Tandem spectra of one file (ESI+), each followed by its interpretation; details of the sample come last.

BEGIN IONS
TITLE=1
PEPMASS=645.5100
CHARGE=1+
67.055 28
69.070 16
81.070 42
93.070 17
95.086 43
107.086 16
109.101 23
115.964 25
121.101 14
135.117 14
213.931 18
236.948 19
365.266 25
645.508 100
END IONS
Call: By mass alone: 109.101 C8H13+, 107.086 C8H11+, 95.086 C7H11+, 93.070 C7H9+, 81.070 C6H9+, 69.070 C5H9+, 67.055 C5H7+. Formula candidates: C40H69O6+ 0.26. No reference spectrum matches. Retention time: 6.6 min.

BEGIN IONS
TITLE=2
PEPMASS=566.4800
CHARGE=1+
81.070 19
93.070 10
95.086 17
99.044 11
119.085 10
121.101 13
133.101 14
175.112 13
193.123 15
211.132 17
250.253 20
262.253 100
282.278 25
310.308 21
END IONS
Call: Formula candidates: C34H64NO5+ 0.58. The first would be C34H60O5 as [M+NH4]+. If C34H64NO5+: fragment formulas: 310.308 C20H40NO+, 282.278 C18H36NO+, 262.253 C18H32N+, 250.253 C17H32N+, 211.132 C12H19O3+, 193.123 C12H17O2+, 175.112 C12H15O+, 119.085 C9H11+, 99.044 C5H7O2+, 95.086 C7H11+, 93.070 C7H9+, 81.070 C6H9+. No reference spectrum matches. Retention time: 6.6 min.

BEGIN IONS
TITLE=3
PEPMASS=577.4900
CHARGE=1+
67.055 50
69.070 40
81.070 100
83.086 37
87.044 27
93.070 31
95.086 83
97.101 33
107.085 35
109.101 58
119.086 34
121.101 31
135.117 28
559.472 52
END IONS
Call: By mass alone: 119.086 C9H11+, 109.101 C8H13+, 107.085 C8H11+, 97.101 C7H13+, 95.086 C7H11+, 93.070 C7H9+, 87.044 C4H7O2+, 83.086 C6H11+, 81.070 C6H9+, 69.070 C5H9+, 67.055 C5H7+. Formula candidates: C35H65N2O4+ 0.10. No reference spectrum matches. Retention time: 6.6 min.

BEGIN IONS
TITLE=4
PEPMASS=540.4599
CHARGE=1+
55.055 12 C4H7+
85.065 29 C5H9O+
99.044 100 C5H7O2+
101.060 42 C5H9O2+
113.060 34 C6H9O2+
129.055 16 C6H9O3+
133.101 44
147.117 19 C11H15+
151.112 13 C10H15O+
157.101 12 C12H13+
165.127 11 C11H17O+
175.112 57 C12H15O+
193.122 76 C12H17O2+
211.133 88 C12H19O3+
END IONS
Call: Ion formula probably C32H62NO5+. Estimated probability 0.58. Retention time: 6.6 min.

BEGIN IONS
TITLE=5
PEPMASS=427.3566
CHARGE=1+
57.070 6 C4H9+
69.070 29 C5H9+
81.070 7 C6H9+
83.086 12 C6H11+
85.029 6 C4H5O2+
95.086 7 C7H11+
97.101 7 C7H13+
149.096 7 C10H13O+
163.112 7 C11H15O+
165.091 100 C10H13O2+
177.091 7 C11H13O2+
191.107 7 C12H15O2+
205.122 11 C13H17O2+
427.359 7 C29H47O2+ (precursor)
END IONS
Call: Tentatively CC(C)=CCCC(C)=CCCC(C)CCCC1(C)CCc2c(C)c(O)c(C)c(C)c2O1 or a related isomer (C29H46O2, [M+H]+). Estimated probability 0.51. Retention time: 6.6 min.
Structure candidates for C29H46O2 [M+H]+, most likely first: CC(C)=CCCC(C)=CCCC(C)CCCC1(C)CCc2c(C)c(O)c(C)c(C)c2O1 (0.30); other (0.70)

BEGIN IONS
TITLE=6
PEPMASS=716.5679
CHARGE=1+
76.040 5 C2H6NO2+
81.070 5 C6H9+
95.086 5 C7H11+
135.117 3
252.269 18 C17H34N+
264.268 100 C18H34N+
265.273 5
272.258 3
282.279 7 C18H36NO+
323.273 3
416.316 7
506.493 3
518.493 11 C34H64NO2+ (loss of C6H14O7)
536.504 6 C34H66NO3+ (loss of C6H12O6)
END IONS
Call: Likely the lipid HexCer 34:1;O3 (C40H77NO9, [M+H]+). Estimated probability 0.73. Retention time: 6.6 min.

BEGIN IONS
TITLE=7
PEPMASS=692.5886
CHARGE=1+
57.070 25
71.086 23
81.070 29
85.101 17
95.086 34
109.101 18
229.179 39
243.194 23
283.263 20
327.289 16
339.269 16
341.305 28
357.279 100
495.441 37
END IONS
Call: By mass alone: 109.101 C8H13+, 95.086 C7H11+, 85.101 C6H13+, 81.070 C6H9+, 71.086 C5H11+, 57.070 C4H9+. Formula: undetermined. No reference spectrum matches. Retention time: 6.6 min.

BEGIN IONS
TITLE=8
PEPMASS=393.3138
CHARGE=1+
57.034 4 C3H5O+
57.070 8 C4H9+
69.070 34 C5H9+
81.070 6 C6H9+
83.086 10 C6H11+
95.085 7 C7H11+
109.101 6 C8H13+
173.107 4
253.159 7 C18H21O+ (loss of C10H20)
267.174 7 C19H23O+ (loss of C9H18)
268.182 56 C19H24O+•
269.186 6
375.372 7
393.317 100 C28H41O+ (precursor)
END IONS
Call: Tentatively Ergosta-4,6,8(14),22-tetraen-3-one, CC(C)C(C)C=CC(C)C1CCC2=C3C=CC4=CC(=O)CCC4(C)C3CCC21C (C28H40O, [M+H]+). Estimated probability 0.65. Retention time: 6.6 min.
Structure candidates for C28H40O [M+H]+, most likely first: Ergosta-4,6,8(14),22-tetraen-3-one, CC(C)C(C)C=CC(C)C1CCC2=C3C=CC4=CC(=O)CCC4(C)C3CCC21C (0.65); other (0.35)

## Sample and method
Organism: Homo sapiens
Acquired on: Q Exactive
Sample metadata: material: feces; extract: ethanol-water (9:1); method: C18 positive ESI, Q Exactive; clinical group: healthy
Study: Amerindians UrbanizationGradient
Accession: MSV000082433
